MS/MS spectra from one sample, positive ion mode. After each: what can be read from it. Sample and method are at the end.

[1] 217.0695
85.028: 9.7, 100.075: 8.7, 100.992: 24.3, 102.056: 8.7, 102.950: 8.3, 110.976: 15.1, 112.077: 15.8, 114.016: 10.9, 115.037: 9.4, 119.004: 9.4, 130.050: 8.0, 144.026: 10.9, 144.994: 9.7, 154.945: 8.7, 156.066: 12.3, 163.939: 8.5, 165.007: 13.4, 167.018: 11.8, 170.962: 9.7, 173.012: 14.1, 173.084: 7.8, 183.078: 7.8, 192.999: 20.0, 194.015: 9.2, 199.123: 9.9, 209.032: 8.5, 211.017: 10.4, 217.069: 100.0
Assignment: Mass differences fit C5H8O4 to 85.028. No confident formula. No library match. Retention 0.4 min.

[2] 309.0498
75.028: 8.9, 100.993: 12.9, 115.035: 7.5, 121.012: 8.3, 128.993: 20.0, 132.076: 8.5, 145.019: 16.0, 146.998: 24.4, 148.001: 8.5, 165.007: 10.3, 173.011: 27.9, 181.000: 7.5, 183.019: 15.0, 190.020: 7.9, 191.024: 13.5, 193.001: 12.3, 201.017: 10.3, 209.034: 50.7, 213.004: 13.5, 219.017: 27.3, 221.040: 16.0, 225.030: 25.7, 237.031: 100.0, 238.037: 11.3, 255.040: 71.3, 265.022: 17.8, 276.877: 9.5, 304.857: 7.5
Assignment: Mass differences fit C6H10O5 to 146.998. No confident formula. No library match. Retention 0.4 min.

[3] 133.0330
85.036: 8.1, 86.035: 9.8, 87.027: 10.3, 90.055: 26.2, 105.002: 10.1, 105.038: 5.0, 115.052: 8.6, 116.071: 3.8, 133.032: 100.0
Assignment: Mass differences fit CO to 105.038, C2H4 to 105.002, CH2O2 to 87.027. No confident formula. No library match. Retention 0.4 min.

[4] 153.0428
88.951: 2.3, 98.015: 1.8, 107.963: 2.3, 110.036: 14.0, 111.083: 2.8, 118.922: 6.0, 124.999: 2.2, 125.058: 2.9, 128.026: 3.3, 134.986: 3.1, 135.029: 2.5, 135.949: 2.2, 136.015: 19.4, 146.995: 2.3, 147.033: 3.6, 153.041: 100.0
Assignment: Mass differences fit NH3 to 136.015, HNCO to 110.036. No confident formula. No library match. Retention 0.5 min.

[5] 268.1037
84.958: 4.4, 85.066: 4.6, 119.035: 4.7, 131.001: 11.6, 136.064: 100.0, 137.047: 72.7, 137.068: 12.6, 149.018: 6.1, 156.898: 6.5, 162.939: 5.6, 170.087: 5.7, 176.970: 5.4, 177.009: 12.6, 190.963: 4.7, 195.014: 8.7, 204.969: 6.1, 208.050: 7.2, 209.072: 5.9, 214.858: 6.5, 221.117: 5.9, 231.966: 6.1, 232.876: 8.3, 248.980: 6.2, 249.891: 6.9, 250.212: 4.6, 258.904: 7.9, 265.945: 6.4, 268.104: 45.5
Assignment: Tentatively Adenosine, Nc1ncnc2c1ncn2C1OC(CO)C(O)C1O (C10H13N5O4, [M+H]+). Likely class: Purine nucleosides. Confidence 0.62. Retention 0.7 min.
Annotated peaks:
  85.066: C5H9O+
  119.035: C5H3N4+
  136.064: C7H8N2O+•
  137.047: C7H7NO2+•
  268.104: precursor
Ranked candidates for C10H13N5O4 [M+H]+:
  Adenosine, Nc1ncnc2c1ncn2C1OC(CO)C(O)C1O (62%)
  not listed (38%)

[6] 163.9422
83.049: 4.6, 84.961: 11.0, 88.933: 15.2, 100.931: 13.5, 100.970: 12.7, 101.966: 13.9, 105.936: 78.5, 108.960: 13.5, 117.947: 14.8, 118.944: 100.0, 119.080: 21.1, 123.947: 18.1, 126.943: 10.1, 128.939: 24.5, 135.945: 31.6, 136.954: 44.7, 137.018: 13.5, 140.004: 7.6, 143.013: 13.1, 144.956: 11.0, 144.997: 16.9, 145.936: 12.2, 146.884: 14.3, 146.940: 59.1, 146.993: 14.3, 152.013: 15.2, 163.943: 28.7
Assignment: Reads as inorganic or metal-containing ion. Confidence 0.65. Retention 0.7 min.

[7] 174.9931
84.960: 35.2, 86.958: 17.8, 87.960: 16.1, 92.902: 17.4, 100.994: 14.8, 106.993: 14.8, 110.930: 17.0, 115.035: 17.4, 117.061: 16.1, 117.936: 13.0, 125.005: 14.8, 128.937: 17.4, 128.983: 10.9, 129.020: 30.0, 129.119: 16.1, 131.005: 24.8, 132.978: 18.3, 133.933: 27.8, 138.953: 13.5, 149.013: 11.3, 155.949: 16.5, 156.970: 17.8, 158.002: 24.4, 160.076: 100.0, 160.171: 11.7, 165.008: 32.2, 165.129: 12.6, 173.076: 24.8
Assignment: Mass differences fit C2H2O3 to 100.994. No confident formula. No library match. Retention 0.7 min.

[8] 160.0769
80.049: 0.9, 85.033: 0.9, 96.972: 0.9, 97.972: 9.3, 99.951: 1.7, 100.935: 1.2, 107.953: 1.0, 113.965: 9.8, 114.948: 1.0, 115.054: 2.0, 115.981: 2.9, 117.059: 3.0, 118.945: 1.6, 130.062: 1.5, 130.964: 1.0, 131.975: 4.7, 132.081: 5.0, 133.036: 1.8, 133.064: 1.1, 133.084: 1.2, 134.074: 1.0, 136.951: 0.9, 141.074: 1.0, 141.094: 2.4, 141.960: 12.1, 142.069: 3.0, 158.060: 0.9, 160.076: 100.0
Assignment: Mass differences fit CO to 132.081, CH3NO to 115.054. No confident formula. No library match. Retention 1.0 min.

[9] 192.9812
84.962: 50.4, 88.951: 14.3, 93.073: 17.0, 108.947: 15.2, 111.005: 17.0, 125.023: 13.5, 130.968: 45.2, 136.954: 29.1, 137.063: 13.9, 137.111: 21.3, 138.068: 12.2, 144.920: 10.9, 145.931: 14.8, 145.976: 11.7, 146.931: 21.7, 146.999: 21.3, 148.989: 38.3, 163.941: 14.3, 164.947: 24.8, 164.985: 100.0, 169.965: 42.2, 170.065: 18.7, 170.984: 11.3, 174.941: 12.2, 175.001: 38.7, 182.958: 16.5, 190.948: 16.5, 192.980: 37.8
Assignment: Reads as inorganic or metal-containing ion. Confidence 0.65. Retention 1.3 min.

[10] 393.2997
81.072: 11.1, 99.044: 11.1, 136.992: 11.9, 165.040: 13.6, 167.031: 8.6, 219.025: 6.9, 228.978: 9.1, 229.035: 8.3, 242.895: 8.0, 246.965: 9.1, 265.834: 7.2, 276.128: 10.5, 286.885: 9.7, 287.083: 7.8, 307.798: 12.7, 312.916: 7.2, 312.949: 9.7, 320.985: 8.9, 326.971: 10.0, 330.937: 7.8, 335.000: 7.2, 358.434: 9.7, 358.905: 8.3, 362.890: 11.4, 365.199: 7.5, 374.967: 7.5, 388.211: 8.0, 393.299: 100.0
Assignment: Ion formula probably C24H41O4+. Retention 2.2 min.

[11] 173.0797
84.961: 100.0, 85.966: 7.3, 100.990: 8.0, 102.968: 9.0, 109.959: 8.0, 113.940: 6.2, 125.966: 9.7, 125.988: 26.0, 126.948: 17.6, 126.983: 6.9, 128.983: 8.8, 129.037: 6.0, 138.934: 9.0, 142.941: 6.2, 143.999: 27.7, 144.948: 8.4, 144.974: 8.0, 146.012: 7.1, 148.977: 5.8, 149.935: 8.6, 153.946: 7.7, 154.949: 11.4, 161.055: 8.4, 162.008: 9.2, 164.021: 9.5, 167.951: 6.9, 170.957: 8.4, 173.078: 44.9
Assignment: Reads as inorganic or metal-containing ion. A better scan would help confirm this. Confidence 0.78. Retention 2.2 min.

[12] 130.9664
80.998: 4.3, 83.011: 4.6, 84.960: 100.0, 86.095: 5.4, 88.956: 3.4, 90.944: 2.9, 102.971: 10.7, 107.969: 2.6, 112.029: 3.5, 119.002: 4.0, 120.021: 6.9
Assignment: Reads as inorganic or metal-containing ion. A better scan would help confirm this. Confidence 0.78. Retention 2.4 min.

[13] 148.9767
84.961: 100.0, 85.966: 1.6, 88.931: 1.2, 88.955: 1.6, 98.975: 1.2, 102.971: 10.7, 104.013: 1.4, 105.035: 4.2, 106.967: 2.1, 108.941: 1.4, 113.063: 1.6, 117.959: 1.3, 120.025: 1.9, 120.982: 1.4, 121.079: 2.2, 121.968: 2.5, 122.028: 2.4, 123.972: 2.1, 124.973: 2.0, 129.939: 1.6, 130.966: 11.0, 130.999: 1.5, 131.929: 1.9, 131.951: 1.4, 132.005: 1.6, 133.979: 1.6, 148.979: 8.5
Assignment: Probably not a sample metabolite as such: iron adduct ion, FeC2H7NO3+. Confidence 0.96. Retention 2.4 min.

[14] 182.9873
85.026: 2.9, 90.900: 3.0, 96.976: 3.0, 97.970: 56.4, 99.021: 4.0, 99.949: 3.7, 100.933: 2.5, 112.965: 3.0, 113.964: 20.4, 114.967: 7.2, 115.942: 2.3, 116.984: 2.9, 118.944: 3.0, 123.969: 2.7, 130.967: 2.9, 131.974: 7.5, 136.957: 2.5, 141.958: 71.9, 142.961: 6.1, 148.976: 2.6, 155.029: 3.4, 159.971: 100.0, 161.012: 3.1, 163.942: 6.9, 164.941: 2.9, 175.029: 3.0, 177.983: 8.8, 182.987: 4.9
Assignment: Reads as inorganic or metal-containing ion. Confidence 0.80. Retention 2.7 min.

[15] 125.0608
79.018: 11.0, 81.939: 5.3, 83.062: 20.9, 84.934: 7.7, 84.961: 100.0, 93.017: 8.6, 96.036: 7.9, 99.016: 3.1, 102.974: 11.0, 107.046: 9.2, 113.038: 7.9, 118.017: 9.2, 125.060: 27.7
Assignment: Mass differences fit C2H6O to 79.018. No confident formula. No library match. Retention 3.3 min.

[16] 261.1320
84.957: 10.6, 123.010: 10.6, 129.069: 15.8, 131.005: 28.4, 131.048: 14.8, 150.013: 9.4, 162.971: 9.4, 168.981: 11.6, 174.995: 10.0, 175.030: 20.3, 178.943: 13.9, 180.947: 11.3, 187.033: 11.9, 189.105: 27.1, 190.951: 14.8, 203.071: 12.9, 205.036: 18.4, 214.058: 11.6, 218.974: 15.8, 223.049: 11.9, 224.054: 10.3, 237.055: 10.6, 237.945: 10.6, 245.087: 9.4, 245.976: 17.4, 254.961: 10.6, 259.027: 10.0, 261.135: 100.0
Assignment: No confident formula. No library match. Retention 3.3 min.

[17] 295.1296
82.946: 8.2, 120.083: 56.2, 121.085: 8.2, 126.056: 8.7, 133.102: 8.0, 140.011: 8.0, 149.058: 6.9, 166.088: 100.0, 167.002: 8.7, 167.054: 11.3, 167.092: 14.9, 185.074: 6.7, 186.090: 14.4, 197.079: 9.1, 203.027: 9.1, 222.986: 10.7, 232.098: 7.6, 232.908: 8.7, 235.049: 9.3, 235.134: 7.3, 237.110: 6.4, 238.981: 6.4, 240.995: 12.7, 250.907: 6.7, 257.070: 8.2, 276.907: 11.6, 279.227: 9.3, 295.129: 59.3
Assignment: Ion formula C14H19N2O5+; adduct and structure open. Retention 3.3 min.

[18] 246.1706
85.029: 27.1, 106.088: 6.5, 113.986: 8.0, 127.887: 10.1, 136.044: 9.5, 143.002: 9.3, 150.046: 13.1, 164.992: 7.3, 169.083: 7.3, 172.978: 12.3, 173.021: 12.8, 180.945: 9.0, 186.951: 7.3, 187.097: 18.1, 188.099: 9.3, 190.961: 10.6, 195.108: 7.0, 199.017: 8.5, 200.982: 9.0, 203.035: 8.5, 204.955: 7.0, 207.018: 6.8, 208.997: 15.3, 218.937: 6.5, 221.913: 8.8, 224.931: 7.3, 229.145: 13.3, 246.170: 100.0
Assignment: Ion formula probably C12H24NO4+. Retention 3.4 min.

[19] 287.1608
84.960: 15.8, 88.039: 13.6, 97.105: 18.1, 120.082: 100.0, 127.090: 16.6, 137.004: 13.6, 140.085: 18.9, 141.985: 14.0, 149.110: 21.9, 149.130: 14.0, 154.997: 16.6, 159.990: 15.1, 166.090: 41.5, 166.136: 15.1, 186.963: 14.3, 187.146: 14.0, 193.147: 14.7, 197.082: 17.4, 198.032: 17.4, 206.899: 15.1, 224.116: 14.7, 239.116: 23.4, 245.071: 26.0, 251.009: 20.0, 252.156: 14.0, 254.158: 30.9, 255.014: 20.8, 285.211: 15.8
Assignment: No confident formula. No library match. Retention 3.5 min.

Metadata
Source: Mus musculus
Mass spectrometer: maXis 4G
Preparation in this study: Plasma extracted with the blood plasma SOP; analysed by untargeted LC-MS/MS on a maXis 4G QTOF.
Sample metadata: group: germ-free mouse
Dataset: Nobel twin study blood plasma
Keywords: blood, serum, twins, NAFLD, Cirrhosis
